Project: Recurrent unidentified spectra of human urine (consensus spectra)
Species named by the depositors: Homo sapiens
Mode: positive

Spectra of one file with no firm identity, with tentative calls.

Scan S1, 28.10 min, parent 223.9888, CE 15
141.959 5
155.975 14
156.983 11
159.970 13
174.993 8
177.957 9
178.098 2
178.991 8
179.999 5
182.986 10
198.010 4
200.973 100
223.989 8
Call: Likely inorganic or metal-containing ion. Confidence 0.80.

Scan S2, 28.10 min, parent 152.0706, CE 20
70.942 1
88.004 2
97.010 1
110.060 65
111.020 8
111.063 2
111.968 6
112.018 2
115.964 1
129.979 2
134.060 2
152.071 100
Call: Tentatively Acetaminophen, CC(=O)Nc1ccc(O)cc1 (C8H9NO2, [M+H]+). This spectrum alone may not be enough to confirm it. Confidence 0.50.
Peaks: 110.060 = C6H8NO+; 152.071 = C8H10NO2+ (precursor)
Chance of each structure for C8H9NO2 [M+H]+: Acetaminophen, CC(=O)Nc1ccc(O)cc1 (0.50); 2-Acetamidophenol, CC(=O)Nc1ccccc1O (0.03); something else (0.47)

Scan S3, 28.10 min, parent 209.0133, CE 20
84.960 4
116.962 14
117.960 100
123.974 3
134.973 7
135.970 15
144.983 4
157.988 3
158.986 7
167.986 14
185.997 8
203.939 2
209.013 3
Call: Likely inorganic or metal-containing ion. Confidence 0.80.

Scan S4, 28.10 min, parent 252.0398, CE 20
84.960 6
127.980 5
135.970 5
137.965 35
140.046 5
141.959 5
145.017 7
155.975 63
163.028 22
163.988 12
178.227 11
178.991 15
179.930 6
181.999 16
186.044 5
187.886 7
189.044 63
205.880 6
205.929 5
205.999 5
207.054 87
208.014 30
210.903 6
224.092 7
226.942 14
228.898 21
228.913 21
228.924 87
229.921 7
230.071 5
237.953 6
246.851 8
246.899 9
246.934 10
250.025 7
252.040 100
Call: Likely inorganic or metal-containing ion. This scan alone may not settle the call. Confidence 0.78.

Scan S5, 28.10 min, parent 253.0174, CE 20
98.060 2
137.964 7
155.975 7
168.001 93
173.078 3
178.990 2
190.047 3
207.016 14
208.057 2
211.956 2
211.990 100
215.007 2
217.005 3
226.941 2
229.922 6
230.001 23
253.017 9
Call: Reads as calcium adduct ion (CaC5H13N2O5S+). Confidence 0.53.

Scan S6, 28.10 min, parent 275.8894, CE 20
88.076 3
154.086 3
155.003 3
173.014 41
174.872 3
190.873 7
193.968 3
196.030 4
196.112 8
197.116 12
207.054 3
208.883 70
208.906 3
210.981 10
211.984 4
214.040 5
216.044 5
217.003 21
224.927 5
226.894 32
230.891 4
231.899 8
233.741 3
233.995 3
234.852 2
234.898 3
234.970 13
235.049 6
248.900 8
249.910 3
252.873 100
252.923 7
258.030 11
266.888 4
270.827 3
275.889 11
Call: Likely inorganic or metal-containing ion. This scan alone may not settle the call. Confidence 0.78.

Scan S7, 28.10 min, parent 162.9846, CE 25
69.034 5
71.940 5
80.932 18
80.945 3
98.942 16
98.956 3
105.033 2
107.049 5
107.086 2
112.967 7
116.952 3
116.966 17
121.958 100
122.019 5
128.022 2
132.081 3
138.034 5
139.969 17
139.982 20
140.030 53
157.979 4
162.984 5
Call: Likely inorganic or metal-containing ion. Confidence 0.80.

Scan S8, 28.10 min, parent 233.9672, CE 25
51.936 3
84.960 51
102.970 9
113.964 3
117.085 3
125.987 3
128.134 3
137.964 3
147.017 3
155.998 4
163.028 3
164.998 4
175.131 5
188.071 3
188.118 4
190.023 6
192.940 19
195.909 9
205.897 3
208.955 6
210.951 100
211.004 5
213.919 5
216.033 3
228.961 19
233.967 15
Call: Likely inorganic or metal-containing ion. Confidence 0.80.

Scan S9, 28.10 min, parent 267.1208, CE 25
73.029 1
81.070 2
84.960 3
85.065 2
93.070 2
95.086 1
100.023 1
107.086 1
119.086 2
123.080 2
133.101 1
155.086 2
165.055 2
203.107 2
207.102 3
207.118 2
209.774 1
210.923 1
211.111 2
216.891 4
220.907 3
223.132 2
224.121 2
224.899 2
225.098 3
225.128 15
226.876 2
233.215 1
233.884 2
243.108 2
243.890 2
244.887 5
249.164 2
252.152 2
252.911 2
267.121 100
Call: Best ion formula, uncertain: C12H20NaO5+. This spectrum alone may not be enough to confirm it.

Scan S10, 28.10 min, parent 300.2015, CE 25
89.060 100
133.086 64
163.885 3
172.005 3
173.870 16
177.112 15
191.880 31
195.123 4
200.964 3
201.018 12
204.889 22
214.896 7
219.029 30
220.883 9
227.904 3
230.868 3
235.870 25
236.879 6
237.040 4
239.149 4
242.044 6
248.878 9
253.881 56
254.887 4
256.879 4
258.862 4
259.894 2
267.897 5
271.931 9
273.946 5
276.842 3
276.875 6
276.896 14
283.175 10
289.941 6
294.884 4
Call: Losses from the precursor: NH3 to 283.175. Small ions: 89.060 C4H9O2+. Possible markers: 89.060 (polyethylene glycol unit).

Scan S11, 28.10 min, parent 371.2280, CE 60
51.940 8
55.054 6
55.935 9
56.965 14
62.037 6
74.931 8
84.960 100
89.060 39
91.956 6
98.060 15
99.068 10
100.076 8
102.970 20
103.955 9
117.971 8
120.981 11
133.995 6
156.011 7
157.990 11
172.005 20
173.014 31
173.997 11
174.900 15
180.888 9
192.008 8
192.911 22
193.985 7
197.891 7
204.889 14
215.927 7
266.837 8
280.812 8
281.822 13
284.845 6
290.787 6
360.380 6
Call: Best ion formula, uncertain: C16H35O9+. This scan alone may not settle the call. Much of the strong signal is not assigned to this ion.

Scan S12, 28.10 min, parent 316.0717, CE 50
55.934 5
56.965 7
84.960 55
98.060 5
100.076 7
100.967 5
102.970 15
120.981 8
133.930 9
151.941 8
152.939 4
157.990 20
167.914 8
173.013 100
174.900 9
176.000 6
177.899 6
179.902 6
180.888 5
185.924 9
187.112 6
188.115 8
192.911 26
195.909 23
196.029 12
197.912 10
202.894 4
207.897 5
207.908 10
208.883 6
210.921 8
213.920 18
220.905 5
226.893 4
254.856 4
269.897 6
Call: Likely metal adduct ion. Confidence 0.55.

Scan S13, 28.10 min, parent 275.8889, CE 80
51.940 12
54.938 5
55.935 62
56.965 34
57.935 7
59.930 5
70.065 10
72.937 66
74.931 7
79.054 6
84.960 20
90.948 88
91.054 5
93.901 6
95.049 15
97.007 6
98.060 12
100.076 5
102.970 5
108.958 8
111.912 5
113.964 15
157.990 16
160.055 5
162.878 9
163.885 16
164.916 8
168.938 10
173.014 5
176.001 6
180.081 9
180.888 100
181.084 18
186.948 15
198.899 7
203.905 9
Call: Likely inorganic or metal-containing ion. Confidence 0.80.

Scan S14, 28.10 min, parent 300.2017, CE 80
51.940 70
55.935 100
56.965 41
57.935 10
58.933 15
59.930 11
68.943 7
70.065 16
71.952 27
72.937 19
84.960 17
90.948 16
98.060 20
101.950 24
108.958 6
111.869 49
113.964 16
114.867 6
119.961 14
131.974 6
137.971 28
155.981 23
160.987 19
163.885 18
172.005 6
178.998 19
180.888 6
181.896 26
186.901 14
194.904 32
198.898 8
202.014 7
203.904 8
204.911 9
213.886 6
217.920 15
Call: Small ions: 98.060 C5H8NO+, 70.065 C4H8N+. Possible markers: 70.065 (proline immonium).

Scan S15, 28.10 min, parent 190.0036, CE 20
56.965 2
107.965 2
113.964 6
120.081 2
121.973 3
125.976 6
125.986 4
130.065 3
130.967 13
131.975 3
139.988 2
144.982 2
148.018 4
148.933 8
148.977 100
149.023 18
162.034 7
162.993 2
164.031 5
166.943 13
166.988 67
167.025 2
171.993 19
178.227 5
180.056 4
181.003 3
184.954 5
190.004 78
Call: Likely inorganic or metal-containing ion. Confidence 0.80.

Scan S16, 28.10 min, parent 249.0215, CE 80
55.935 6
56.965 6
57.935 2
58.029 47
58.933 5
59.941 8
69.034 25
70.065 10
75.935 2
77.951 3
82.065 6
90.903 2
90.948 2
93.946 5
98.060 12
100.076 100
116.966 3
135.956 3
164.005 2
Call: Small ions: 69.034 C4H5O+, 58.029 C2H4NO+.
